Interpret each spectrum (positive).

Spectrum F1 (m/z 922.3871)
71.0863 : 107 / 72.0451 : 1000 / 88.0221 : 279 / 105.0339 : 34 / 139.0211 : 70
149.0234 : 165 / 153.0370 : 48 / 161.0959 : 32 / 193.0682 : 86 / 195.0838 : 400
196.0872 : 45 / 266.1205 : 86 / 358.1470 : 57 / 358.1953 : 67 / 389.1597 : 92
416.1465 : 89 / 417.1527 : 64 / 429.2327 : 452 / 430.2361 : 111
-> Fragments with one fitting formula: 72.0451 C3H6NO+, 71.0863 C5H11+. Observed at 42.1 min.

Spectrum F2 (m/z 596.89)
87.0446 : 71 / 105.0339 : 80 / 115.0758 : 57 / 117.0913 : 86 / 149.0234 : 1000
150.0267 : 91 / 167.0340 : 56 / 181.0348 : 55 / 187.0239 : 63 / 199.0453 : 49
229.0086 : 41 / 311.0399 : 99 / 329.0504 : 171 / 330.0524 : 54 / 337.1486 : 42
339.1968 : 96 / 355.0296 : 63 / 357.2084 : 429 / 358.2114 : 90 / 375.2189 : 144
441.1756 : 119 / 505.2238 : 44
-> Fragments with one fitting formula: 117.0913 C6H13O2+, 115.0758 C6H11O2+, 87.0446 C4H7O2+. Observed at 42.1 min.

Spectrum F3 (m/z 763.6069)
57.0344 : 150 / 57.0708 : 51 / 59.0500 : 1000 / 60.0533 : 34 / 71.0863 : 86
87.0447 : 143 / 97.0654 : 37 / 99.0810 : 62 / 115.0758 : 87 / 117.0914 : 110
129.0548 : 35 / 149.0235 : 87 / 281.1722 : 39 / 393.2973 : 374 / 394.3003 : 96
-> Fragments with one fitting formula: 117.0914 C6H13O2+, 115.0758 C6H11O2+, 99.0810 C6H11O+, 87.0447 C4H7O2+, 71.0863 C5H11+, 59.0500 C3H7O+. Observed at 42.2 min.

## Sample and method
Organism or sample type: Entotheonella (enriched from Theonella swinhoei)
MS platform: Q Exactive
Study design: Extracts of the marine sponge Theonella swinhoei (yellow chemotype) were compared with extracts of Entotheonella-enriched cell fractions obtained by differential centrifugation. The aim was to show which sponge natural products are associated with the Entotheonella symbiont.
Project: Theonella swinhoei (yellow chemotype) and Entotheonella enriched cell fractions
